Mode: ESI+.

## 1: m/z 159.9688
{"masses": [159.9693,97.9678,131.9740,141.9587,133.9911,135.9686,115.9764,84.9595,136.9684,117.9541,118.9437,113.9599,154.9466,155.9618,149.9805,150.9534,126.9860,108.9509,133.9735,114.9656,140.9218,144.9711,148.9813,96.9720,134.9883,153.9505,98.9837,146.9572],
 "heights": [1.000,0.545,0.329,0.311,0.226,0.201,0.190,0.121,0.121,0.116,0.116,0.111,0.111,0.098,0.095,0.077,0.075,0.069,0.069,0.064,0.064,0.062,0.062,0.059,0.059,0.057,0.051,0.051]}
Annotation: Reads as inorganic or metal-containing ion. Estimated probability 0.65. Elutes at 11.1 min.

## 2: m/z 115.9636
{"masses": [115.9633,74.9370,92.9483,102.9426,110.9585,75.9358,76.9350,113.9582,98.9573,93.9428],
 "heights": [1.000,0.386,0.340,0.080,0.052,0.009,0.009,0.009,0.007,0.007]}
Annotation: Reads as inorganic or metal-containing ion. Estimated probability 0.80. Elutes at 11.1 min.

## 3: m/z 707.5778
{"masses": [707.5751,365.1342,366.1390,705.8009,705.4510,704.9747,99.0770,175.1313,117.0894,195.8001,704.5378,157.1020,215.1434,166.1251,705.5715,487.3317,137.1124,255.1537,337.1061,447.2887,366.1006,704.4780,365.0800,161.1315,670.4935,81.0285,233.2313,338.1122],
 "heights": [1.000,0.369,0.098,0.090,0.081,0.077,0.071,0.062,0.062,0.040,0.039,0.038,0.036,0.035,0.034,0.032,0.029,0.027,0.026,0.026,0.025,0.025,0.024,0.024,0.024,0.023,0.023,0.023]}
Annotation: By mass alone: 161.1315 C12H17+. Elutes at 10.9 min.

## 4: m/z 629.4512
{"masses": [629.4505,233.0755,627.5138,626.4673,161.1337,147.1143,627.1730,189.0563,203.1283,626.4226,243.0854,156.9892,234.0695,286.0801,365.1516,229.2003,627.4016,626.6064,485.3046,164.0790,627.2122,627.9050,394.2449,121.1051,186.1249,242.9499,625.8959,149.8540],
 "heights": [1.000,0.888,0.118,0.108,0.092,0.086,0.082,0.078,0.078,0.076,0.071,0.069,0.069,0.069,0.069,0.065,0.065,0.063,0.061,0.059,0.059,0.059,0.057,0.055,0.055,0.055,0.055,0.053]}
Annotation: Best ion formula, uncertain: C37H61N2O6+. A better scan would help confirm this. Estimated probability 0.78. Elutes at 10.8 min.
Peak formulas, by exact mass: 203.1283 C10H19O4+; 233.0755 C8H13N2O6+; 243.0854 C11H15O6+; 629.4505 C37H61N2O6+ (precursor)

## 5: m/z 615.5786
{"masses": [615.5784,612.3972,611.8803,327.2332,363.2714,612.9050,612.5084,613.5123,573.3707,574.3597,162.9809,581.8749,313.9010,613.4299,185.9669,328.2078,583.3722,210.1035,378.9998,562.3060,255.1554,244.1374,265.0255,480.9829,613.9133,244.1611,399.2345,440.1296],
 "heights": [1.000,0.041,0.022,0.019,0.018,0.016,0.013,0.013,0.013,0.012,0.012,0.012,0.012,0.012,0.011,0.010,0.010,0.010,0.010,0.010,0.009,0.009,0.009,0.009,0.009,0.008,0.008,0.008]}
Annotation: Best ion formula, uncertain: C38H76N2NaO2+. Another ion of the same compound would help confirm this. Elutes at 10.8 min.

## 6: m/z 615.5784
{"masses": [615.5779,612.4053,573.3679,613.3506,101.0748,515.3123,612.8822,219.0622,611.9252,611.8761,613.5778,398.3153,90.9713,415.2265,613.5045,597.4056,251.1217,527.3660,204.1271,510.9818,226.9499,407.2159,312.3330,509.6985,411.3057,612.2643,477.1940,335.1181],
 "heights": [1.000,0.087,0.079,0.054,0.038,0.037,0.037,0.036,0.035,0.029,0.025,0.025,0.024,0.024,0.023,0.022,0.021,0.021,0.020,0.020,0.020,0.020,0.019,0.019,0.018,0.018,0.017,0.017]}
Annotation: Best ion formula, uncertain: C38H76N2NaO2+. Another ion of the same compound would help confirm this. Elutes at 10.8 min.

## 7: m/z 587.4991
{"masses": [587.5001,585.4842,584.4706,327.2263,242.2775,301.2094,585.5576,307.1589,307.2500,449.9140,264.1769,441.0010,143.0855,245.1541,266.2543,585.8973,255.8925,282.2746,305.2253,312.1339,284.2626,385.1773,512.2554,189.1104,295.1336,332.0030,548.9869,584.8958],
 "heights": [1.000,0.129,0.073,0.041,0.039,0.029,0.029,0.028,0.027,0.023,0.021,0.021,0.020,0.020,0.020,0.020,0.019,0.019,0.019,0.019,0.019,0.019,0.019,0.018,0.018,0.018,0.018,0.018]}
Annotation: The ion is C36H68NaO4+. Another ion of the same compound would help confirm this. Elutes at 10.9 min.

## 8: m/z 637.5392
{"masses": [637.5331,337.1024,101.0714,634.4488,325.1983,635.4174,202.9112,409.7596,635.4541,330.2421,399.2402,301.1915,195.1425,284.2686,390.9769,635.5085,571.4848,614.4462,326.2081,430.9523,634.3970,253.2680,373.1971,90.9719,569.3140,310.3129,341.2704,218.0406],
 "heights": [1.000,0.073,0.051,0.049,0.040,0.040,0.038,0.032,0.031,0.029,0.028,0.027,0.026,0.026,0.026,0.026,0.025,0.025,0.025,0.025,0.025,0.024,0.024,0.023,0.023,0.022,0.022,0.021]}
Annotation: Reads as inorganic or metal-containing ion. A better scan would help confirm this. Estimated probability 0.78. Elutes at 10.8 min.

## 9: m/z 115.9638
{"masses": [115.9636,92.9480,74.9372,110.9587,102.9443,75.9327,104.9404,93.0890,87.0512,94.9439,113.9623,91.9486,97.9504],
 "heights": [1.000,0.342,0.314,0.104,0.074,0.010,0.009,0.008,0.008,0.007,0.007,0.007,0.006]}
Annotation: Reads as inorganic or metal-containing ion. Estimated probability 0.80. Elutes at 11.1 min.

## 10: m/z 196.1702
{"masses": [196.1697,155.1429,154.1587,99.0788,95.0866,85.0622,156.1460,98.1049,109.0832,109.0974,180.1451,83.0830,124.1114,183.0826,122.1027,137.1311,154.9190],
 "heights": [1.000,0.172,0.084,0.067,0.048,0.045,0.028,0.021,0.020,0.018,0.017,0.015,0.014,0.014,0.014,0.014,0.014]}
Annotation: The ion is C12H22NO+. A better scan would help confirm this. Estimated probability 0.93. Elutes at 11.0 min.
Peak formulas, by exact mass: 124.1114 C8H14N+ loss of C4H8O; 154.1587 C10H20N+ loss of C2H2O; 155.1429 C10H19O+ loss of C2H3N; 196.1697 C12H22NO+ (precursor)

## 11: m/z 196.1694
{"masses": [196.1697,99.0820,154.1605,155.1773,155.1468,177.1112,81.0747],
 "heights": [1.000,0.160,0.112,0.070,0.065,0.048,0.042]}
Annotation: The ion is C12H22NO+. A better scan would help confirm this. Elutes at 11.0 min.

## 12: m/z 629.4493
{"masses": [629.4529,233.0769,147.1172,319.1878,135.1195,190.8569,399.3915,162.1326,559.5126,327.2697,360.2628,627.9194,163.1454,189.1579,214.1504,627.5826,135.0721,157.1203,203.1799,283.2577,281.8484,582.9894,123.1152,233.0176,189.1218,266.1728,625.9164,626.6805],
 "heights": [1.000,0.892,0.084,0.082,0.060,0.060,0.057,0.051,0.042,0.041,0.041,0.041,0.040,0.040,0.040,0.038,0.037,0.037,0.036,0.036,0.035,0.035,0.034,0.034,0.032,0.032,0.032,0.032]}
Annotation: Best ion formula, uncertain: C37H61N2O6+. A better scan would help confirm this. Estimated probability 0.72. Elutes at 10.8 min.
Peak formulas, by exact mass: 147.1172 C11H15+; 203.1799 C15H23+; 233.0769 C8H13N2O6+; 629.4529 C37H61N2O6+ (precursor)

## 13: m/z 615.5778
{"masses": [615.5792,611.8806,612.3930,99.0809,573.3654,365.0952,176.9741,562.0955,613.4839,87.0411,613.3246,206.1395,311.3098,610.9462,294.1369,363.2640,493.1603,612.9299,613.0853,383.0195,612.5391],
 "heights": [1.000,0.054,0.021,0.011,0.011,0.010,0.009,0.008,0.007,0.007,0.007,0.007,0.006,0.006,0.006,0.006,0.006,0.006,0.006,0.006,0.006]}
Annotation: Best ion formula, uncertain: C38H76N2NaO2+. Another ion of the same compound would help confirm this. Elutes at 10.8 min.

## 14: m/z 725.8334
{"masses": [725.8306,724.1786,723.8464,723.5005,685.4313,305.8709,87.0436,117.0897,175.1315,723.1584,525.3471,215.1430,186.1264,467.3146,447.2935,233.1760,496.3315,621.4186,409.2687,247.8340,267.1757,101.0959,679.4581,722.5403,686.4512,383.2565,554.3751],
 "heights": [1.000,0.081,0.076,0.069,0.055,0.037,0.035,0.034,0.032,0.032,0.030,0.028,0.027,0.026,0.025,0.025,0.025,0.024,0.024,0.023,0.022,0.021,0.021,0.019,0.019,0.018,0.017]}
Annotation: By mass alone: 101.0959 C6H13O+, 87.0436 C4H7O2+. Elutes at 10.8 min.

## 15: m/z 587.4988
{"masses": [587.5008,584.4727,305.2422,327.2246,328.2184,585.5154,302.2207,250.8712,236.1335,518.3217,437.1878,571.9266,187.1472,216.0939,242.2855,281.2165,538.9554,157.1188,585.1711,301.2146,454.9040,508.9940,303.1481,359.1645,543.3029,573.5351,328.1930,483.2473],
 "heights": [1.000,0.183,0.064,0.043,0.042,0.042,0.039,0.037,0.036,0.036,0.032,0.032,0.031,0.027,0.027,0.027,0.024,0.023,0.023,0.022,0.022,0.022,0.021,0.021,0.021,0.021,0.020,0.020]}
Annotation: The ion is C36H68NaO4+. Another ion of the same compound would help confirm this. Elutes at 10.9 min.

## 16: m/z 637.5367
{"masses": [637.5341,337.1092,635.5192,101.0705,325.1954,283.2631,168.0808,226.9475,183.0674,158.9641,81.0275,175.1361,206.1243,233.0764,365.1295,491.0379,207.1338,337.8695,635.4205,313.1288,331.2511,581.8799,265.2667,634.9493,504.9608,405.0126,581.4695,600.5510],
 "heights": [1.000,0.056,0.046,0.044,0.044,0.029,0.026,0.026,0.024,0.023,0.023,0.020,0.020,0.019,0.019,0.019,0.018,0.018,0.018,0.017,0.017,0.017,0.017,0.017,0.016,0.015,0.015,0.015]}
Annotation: Reads as inorganic or metal-containing ion. A better scan would help confirm this. Estimated probability 0.78. Elutes at 10.9 min.

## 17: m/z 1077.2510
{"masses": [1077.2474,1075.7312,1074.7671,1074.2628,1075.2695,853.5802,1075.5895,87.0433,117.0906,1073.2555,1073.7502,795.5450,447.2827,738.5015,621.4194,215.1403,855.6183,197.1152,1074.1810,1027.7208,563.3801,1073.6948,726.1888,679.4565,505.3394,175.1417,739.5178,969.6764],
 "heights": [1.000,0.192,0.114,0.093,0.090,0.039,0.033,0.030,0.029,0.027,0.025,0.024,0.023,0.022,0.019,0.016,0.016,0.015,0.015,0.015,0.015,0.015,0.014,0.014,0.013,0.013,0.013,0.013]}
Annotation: By mass alone: 117.0906 C6H13O2+, 87.0433 C4H7O2+. Elutes at 10.8 min.

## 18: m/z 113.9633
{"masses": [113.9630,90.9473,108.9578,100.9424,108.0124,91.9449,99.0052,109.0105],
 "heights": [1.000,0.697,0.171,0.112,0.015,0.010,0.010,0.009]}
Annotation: Reads as inorganic or metal-containing ion. Estimated probability 0.80. Elutes at 11.1 min.

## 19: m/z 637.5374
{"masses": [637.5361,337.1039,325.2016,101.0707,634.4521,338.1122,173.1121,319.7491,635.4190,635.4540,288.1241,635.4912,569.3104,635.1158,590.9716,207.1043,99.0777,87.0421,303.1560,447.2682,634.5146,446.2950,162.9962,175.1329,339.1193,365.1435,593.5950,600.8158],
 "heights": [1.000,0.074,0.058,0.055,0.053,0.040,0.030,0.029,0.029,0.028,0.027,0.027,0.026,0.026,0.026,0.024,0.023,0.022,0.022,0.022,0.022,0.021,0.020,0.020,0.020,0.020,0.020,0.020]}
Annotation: Reads as inorganic or metal-containing ion. A better scan would help confirm this. Estimated probability 0.78. Elutes at 10.9 min.

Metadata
Organism: Homo sapiens
Instrument: maXis
Study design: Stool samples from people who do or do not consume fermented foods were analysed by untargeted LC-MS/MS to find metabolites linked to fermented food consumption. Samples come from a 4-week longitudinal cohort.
Material: feces
Title: Danone fermentation study
Repository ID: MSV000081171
